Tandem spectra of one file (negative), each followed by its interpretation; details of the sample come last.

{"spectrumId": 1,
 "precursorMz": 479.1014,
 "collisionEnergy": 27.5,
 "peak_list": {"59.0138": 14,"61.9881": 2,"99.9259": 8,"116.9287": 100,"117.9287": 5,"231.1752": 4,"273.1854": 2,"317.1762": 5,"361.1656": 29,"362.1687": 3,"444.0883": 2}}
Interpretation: Likely inorganic or metal-containing ion.

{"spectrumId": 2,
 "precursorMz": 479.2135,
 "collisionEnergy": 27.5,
 "peak_list": {"59.0138": [24, "C2H3O2-"],"71.0139": [16, "C3H3O2-"],"73.0296": [12, "C3H5O2-"],"83.0139": 4,"85.0296": [5, "C4H5O2-"],"89.0246": [11, "C3H5O3-"],"101.0245": [18, "C4H5O3-"],"106.0664": 12,"113.0245": [5, "C5H5O3-"],"131.0353": [7, "C5H7O4-"],"143.1079": [100, "C8H15O2-"],"144.1113": 4,"149.0458": [6, "C5H9O5-"],"150.0562": 4,"157.1233": [4, "C9H17O2-"],"185.1189": 2,"186.1286": 5,"191.0564": [7, "C7H11O6-"],"230.1184": 6,"231.1025": 3,"233.0672": 3,"255.1142": 8,"273.1247": 3,"274.1085": 10,"299.1042": 3,"316.1190": 3,"317.1153": 10,"461.1578": 3}}
Interpretation: Ion formula probably C21H35O12-.

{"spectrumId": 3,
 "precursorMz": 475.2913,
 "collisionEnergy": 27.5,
 "peak_list": {"57.0341": 1,"59.0139": [23, "C2H3O2-"],"71.0139": [11, "C3H3O2-"],"72.9928": 1,"73.0295": [3, "C3H5O2-"],"83.0140": [2, "C4H3O2-"],"85.0296": [5, "C4H5O2-"],"87.0088": [3, "C3H3O3-"],"95.0137": 1,"99.0082": 1,"101.0245": [5, "C4H5O3-"],"111.0082": 1,"113.0246": [2, "C5H5O3-"],"124.0160": 1,"125.0248": [2, "C6H5O3-"],"225.2222": [2, "C15H29O-"],"253.2174": [2, "C16H29O2-"],"271.2278": [29, "C16H31O3-"],"272.2314": 3,"285.2433": 1,"313.2372": 1,"415.2704": [14, "C22H39O7-"],"416.2726": 2,"433.2804": 43,"434.2838": 5,"475.2913": [100, "precursor"]}}
Interpretation: The ion is C24H43O9-.

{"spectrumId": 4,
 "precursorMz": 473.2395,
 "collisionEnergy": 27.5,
 "peak_list": {"59.0138": [100, "C2H3O2-"]}}
Interpretation: Ion formula probably C23H37O10-.

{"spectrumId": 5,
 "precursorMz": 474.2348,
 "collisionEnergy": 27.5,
 "peak_list": {"59.0138": [9, "C2H3O2-"],"61.9883": 100,"78.9590": 2,"152.9959": 5,"209.1913": [9, "C14H25O-"],"251.2016": [17, "C16H27O2-"],"253.1815": 2,"269.2131": 3,"275.2028": [6, "C18H27O2-"],"293.2128": [10, "C18H29O3-"],"337.2007": 6,"411.2387": 57,"412.2425": 7}}
Interpretation: Ion formula probably C22H36NO10-.

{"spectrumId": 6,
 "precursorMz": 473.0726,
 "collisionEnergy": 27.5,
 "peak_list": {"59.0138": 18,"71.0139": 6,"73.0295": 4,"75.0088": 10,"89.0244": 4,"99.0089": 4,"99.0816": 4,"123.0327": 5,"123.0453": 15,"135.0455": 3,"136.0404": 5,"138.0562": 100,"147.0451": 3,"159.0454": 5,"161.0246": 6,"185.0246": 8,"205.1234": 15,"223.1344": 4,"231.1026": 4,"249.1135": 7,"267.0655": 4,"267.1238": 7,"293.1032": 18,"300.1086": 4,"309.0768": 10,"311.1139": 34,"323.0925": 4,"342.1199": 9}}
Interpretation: Low-mass fragments fit 138.0562 C7H8NO2-, 123.0453 C7H7O2-, 75.0088 C2H3O3-, 71.0139 C3H3O2-, 59.0138 C2H3O2-. No confident formula. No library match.

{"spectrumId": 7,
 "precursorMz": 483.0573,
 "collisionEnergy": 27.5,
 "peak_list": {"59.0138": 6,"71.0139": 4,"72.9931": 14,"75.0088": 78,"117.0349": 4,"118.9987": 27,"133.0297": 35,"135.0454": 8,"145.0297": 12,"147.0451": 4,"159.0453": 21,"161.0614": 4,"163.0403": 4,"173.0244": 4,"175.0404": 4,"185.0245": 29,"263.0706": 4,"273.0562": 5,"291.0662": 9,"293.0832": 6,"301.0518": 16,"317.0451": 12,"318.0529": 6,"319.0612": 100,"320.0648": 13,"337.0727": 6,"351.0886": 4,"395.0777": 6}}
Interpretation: Low-mass fragments fit 75.0088 C2H3O3-, 72.9931 C2HO3-, 59.0138 C2H3O2-. No confident formula. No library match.

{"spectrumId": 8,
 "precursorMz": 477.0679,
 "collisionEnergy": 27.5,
 "peak_list": {"75.0088": [22, "C2H3O3-"],"96.9601": 3,"109.0296": [78, "C6H5O2-"],"110.0329": 3,"121.0297": [10, "C7H5O2-"],"135.0453": 3,"145.0294": [4, "C9H5O2-"],"147.0454": [5, "C9H7O2-"],"149.0243": 3,"157.0297": 7,"159.0453": [9, "C10H7O2-"],"173.0246": 10,"174.0319": 2,"185.0245": 100,"186.0317": 16,"239.0709": 3,"243.0666": [6, "C14H11O4-"],"249.0556": 4,"253.0509": [5, "C15H9O4-"],"267.0670": [5, "C16H11O4-"],"269.0820": [5, "C16H13O4-"],"271.0613": [5, "C15H11O5-"],"277.0508": [6, "C17H9O4-"],"293.0452": 3,"295.0612": [93, "C17H11O5-"],"296.0650": 10,"300.9993": 9,"371.0779": [8, "C19H15O8-"]}}
Interpretation: Ion formula probably C21H17O13-.

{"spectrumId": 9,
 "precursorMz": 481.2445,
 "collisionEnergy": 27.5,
 "peak_list": {"59.0138": [100, "C2H3O2-"]}}
Interpretation: Likely formula C25H38O9 ([M-H]-, ion C25H37O9-).
Possible structures for C25H38O9 [M-H]- (probability): Fraxinuacidoside, CC1=CC(C2=C(C)CCC(OC3OC(CO)C(O)C(O)C3O)C2(C)C)C(C=C(C)C(=O)O)OC1 (0.14); 2-Glucopyranosylatractyligenin, C=C1C2CCC3C4(C)CC(OC5OC(CO)C(O)C(O)C5O)CC(C(=O)O)C4CCC3(C2)C1O (0.07); something else (0.79)

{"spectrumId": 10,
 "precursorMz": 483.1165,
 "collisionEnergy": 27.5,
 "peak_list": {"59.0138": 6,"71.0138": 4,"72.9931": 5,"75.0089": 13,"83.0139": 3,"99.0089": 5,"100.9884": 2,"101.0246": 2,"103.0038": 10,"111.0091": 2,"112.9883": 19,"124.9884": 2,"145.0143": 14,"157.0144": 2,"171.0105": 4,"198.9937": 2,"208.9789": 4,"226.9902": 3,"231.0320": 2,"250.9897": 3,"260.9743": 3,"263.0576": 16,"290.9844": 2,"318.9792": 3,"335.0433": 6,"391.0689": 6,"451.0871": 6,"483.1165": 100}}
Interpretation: Low-mass fragments fit 157.0144 C6H5O5-, 111.0091 C5H3O3-, 103.0038 C3H3O4-, 101.0246 C4H5O3-, 99.0089 C4H3O3-, 83.0139 C4H3O2-, 75.0089 C2H3O3-, 72.9931 C2HO3-, 71.0138 C3H3O2-, 59.0138 C2H3O2-. No confident formula. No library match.

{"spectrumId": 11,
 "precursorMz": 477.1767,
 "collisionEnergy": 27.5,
 "peak_list": {"59.0139": [100, "C2H3O2-"],"61.9884": 3,"71.0139": 3,"197.0609": 4,"198.0681": 4,"213.0923": [32, "C14H13O2-"],"214.0955": 3,"273.1500": 3,"300.9991": 7}}
Interpretation: Likely formula C24H30O10 ([M-H]-, ion C24H29O10-).

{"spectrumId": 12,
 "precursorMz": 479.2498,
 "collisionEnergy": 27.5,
 "peak_list": {"59.0138": [100, "C2H3O2-"],"87.0452": 4}}
Interpretation: Ion formula probably C22H39O11-.

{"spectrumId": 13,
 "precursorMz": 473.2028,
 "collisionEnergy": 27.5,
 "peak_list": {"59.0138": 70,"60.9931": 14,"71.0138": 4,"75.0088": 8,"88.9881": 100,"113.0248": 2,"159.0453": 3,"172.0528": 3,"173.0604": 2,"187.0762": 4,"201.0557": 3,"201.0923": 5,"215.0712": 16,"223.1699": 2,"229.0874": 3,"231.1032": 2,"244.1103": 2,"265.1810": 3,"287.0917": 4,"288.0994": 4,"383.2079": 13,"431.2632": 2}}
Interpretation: Low-mass fragments fit 75.0088 C2H3O3-, 59.0138 C2H3O2-. No confident formula. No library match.

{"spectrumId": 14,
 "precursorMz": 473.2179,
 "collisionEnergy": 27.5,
 "peak_list": {"59.0138": [100, "C2H3O2-"],"78.9591": 7,"152.9960": 11}}
Interpretation: Ion formula probably C26H33O8-.

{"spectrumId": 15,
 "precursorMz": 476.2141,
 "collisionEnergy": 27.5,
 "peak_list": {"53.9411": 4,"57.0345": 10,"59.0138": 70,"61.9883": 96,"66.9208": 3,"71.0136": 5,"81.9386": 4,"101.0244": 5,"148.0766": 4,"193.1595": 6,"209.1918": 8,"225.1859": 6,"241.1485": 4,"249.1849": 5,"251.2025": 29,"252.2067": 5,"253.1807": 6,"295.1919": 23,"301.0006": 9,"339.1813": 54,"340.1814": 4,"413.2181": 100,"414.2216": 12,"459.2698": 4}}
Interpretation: Low-mass fragments fit 71.0136 C3H3O2-, 59.0138 C2H3O2-, 57.0345 C3H5O-. No confident formula. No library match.

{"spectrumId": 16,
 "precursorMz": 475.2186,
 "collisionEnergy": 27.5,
 "peak_list": {"54.8990": 3,"57.9833": 3,"59.0138": [100, "C2H3O2-"],"61.9884": 5,"71.0139": [14, "C3H3O2-"],"73.0294": [4, "C3H5O2-"],"75.0088": [23, "C2H3O3-"],"83.0143": 3,"85.0297": [7, "C4H5O2-"],"89.0244": [8, "C3H5O3-"],"101.0245": [14, "C4H5O3-"],"109.0296": [9, "C6H5O2-"],"113.0246": [8, "C5H5O3-"],"119.0357": 3,"119.0494": 3,"135.0453": [6, "C8H7O2-"],"145.0295": [6, "C9H5O2-"],"161.0242": [12, "C9H5O3-"],"161.0456": 4,"177.0191": [8, "C9H5O4-"],"185.0269": 3,"187.0398": [5, "C11H7O3-"],"213.0564": [4, "C13H9O3-"],"245.0456": [8, "C13H9O5-"],"355.0830": 8,"415.2329": 8,"432.8030": 3,"475.2171": [5, "precursor"]}}
Interpretation: Likely formula C22H36O11 ([M-H]-, ion C22H35O11-).

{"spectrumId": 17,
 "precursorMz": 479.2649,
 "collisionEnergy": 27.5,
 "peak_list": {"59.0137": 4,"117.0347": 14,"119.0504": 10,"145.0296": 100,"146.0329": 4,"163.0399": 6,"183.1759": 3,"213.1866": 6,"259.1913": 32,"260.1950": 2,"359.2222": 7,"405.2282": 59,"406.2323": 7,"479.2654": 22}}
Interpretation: Low-mass fragments fit 119.0504 C8H7O-, 117.0347 C8H5O-. No confident formula. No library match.

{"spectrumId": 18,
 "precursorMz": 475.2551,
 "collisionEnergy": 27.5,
 "peak_list": {"59.0138": [100, "C2H3O2-"]}}
Interpretation: Likely formula C23H40O10 ([M-H]-, ion C23H39O10-).

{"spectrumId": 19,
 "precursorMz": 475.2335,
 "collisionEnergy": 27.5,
 "peak_list": {"57.0346": [14, "C3H5O-"],"59.0138": [17, "C2H3O2-"],"61.9884": 12,"71.0140": [9, "C3H3O2-"],"81.0347": [27, "C5H5O-"],"83.0140": [7, "C4H3O2-"],"85.0295": [4, "C4H5O2-"],"109.0296": [4, "C6H5O2-"],"113.0249": 3,"123.0455": [9, "C7H7O2-"],"125.0246": [100, "C6H5O3-"],"186.0327": 3,"221.1910": [5, "C15H25O-"],"230.0215": 4,"263.2011": 3,"271.2277": 17,"305.2129": [9, "C19H29O3-"],"331.1909": 10,"345.2430": 5,"349.2022": [66, "C20H29O5-"],"350.2041": 8,"387.2538": 5,"389.2342": [5, "C23H33O5-"],"415.2697": 23,"431.2446": [18, "C25H35O6-"],"433.2805": 21,"457.2232": 5,"475.2336": [11, "precursor"]}}
Interpretation: Ion formula probably C26H35O8-.

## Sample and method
Organism listed for the study: Nephrolepis auriculata
Acquired on: Q Exactive
Data set: Reference metabolome of Nephrolepis auriculata, several tissues, redundant spectra removed
